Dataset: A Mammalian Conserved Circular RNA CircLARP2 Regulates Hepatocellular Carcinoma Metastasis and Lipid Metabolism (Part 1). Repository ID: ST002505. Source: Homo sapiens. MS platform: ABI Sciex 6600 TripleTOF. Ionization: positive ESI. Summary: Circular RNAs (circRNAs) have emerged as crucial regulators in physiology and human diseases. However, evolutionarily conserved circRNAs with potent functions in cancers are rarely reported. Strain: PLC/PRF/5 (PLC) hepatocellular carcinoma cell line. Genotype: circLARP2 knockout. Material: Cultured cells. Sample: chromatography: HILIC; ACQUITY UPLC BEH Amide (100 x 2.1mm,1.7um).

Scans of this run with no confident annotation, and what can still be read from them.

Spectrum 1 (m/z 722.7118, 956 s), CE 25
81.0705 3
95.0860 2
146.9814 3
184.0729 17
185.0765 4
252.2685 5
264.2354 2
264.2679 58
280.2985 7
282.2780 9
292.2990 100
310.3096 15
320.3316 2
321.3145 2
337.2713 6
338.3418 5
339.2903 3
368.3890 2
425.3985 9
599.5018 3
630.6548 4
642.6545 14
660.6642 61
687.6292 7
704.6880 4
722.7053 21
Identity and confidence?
Candidate ion formulas, none certain: C45H92N3O3+ (score 0.11, explains 65%). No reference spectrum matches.

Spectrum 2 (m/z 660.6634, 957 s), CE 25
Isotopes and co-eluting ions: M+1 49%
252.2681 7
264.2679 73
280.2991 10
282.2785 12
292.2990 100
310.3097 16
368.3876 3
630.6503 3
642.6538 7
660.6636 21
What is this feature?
Ion formula C44H86NO2+; adduct and structure open. Class: Sphingolipids.
Annotated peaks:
  m/z 660.6636 C44H86NO2+ precursor
  m/z 642.6538 C44H84NO+ loss of H2O
  m/z 310.3097 C20H40NO+
  m/z 282.2785 C18H36NO+
  m/z 280.2991 C19H38N+
  m/z 264.2679 C18H34N+
  m/z 252.2681 C17H34N+

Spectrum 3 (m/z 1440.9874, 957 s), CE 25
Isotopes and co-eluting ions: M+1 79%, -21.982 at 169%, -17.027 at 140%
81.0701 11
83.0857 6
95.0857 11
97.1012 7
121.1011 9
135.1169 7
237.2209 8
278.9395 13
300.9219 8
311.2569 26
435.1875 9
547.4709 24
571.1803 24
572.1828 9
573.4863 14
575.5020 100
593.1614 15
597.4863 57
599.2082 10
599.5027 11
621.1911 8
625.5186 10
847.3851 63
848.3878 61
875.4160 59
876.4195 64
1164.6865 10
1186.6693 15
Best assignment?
Ion formula probably C79H144NO17P2+. This scan alone may not settle the call. Some main peaks are unassigned, so the spectrum may be mixed.

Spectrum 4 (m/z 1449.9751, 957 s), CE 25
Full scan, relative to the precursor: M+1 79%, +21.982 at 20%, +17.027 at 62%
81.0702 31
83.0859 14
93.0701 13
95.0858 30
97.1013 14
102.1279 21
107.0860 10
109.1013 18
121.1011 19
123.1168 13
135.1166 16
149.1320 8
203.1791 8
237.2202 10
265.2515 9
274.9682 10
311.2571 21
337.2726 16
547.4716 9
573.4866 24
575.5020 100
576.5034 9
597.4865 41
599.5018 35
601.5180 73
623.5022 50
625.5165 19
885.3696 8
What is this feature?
Ion formula probably C81H143O17P2+. Some main peaks are unassigned, so the spectrum may be mixed.

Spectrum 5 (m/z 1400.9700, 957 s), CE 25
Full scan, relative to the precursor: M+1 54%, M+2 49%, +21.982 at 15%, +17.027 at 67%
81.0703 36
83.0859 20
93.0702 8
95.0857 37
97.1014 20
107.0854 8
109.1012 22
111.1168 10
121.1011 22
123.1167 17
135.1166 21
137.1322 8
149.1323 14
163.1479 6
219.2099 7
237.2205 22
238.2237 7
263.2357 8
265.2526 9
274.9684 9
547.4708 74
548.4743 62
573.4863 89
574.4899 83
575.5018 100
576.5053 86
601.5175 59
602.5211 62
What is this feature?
Small ions: 163.1479 C12H19+, 149.1323 C11H17+, 137.1322 C10H17+, 135.1166 C10H15+, 123.1167 C9H15+, 121.1011 C9H13+, 111.1168 C8H15+, 109.1012 C8H13+, 107.0854 C8H11+, 97.1014 C7H13+, 95.0857 C7H11+, 93.0702 C7H9+, 83.0859 C6H11+, 81.0703 C6H9+. Formula: undetermined. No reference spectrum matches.

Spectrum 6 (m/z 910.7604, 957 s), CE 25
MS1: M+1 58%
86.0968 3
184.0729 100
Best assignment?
Probably PC O-46:3, C54H104NO7P, as [M+H]+.
Annotated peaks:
  m/z 184.0729 C5H15NO4P+

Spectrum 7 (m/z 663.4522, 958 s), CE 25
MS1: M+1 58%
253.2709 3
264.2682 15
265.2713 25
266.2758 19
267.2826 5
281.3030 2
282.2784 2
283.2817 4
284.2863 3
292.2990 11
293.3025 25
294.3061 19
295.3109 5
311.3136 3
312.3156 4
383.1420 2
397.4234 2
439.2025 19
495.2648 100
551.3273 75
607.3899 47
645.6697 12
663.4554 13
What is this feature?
Ion formula probably C42H64O4P+. The call may need more than this one scan.
Chance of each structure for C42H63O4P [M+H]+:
  Tris(2,4-di-tert-butylphenyl)phosphate, CC(C)(C)c1ccc(OP(=O)(Oc2ccc(C(C)(C)C)cc2C(C)(C)C)Oc2ccc(C(C)(C)C)cc2C(C)(C)C)c(C(C)(C)C)c1: 36%
  tris(3,5-ditert-butylphenyl) phosphate, CC(C)(C)c1cc(OP(=O)(Oc2cc(C(C)(C)C)cc(C(C)(C)C)c2)Oc2cc(C(C)(C)C)cc(C(C)(C)C)c2)cc(C(C)(C)C)c1: 8%
  none of these: 56%
Annotated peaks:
  m/z 663.4554 C42H64O4P+ precursor
  m/z 607.3899 C38H56O4P+ loss of C4H8
  m/z 551.3273 C34H48O4P+
  m/z 495.2648 C30H40O4P+
  m/z 439.2025 C26H32O4P+

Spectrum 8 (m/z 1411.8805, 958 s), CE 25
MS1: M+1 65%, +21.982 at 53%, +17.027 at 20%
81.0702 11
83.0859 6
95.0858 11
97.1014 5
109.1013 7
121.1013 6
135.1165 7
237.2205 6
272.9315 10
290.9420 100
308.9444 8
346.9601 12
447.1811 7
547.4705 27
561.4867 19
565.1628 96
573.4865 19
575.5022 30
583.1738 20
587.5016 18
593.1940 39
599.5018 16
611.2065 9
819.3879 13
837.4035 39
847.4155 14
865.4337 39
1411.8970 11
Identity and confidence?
Small ions: 135.1165 C10H15+, 121.1013 C9H13+, 109.1013 C8H13+, 97.1014 C7H13+, 95.0858 C7H11+, 83.0859 C6H11+, 81.0702 C6H9+. Formula: undetermined. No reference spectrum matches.

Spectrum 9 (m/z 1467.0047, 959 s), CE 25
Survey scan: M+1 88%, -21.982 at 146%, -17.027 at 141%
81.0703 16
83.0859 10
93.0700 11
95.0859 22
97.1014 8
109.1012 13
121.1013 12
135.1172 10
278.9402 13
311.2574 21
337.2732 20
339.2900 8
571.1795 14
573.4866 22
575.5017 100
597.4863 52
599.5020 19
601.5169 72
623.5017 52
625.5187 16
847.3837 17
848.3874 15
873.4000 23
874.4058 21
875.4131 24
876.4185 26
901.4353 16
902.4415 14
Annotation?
Ion formula probably C79H147NNaO17P2+. This ion alone may not settle the call. Some main peaks are unassigned, so the spectrum may be mixed.

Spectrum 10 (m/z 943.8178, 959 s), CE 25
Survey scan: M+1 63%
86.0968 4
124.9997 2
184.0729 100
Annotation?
Ion formula probably C55H112N2O7P+.
Annotated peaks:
  m/z 184.0729 C5H15NO4P+

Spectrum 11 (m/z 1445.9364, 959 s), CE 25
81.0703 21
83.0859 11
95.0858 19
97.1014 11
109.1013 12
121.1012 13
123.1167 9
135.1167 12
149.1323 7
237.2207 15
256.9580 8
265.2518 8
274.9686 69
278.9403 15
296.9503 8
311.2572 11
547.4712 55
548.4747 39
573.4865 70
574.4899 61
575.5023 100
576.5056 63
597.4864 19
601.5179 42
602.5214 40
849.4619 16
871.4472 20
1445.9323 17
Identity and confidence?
Ion formula probably C79H140NaO17P2+. This ion alone may not settle the call. Some main peaks are unassigned, so the spectrum may be mixed. The spectrum may be mixed.

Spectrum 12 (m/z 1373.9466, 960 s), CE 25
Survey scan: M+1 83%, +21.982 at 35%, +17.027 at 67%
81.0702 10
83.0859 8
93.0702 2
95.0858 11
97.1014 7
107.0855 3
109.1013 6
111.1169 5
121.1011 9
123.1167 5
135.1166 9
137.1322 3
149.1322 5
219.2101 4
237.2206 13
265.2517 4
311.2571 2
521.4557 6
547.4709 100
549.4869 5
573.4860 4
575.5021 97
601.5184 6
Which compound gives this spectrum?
Ion formula C75H139O17P2+; adduct and structure open. Some main peaks are unassigned, so the spectrum may be mixed.

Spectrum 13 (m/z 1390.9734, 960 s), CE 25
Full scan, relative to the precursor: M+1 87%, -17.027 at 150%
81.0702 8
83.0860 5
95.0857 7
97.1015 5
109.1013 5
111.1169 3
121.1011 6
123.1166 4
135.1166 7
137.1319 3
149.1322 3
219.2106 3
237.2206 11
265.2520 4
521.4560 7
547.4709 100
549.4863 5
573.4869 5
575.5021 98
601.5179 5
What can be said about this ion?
Ion formula C75H142NO17P2+; adduct and structure open. Some main peaks are unassigned, so the spectrum may be mixed.

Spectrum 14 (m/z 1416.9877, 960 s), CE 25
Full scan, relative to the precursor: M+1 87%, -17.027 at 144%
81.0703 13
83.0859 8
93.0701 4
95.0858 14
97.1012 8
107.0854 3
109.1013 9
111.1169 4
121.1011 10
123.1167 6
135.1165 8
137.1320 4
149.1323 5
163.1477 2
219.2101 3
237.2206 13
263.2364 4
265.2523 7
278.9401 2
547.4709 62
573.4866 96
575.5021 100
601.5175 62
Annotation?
Ion formula probably C77H144NO17P2+. Some main peaks are unassigned, so the spectrum may be mixed.

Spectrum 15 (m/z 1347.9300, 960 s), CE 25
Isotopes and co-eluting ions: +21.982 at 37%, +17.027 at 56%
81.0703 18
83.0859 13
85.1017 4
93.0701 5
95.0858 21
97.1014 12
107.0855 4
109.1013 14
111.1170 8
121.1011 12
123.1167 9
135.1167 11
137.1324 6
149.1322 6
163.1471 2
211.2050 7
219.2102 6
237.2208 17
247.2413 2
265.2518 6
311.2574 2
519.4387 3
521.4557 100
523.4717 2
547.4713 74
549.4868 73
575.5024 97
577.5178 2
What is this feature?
Ion formula probably C73H137O17P2+. Some main peaks are unassigned, so the spectrum may be mixed.
